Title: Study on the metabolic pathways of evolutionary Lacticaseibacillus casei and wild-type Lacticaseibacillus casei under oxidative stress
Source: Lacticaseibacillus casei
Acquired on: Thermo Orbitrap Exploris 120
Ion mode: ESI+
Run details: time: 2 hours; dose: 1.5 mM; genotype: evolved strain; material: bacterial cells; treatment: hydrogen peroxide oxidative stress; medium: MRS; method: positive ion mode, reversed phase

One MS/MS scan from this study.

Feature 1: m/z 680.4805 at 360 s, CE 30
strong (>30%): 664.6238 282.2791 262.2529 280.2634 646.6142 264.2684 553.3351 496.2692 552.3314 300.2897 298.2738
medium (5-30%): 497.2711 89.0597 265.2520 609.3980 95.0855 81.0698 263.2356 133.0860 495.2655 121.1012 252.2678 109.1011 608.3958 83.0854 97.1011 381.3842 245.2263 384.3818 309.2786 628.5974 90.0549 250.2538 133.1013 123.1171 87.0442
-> Composition C42H67NO4P+; not identified further. This ion alone may not settle the call.
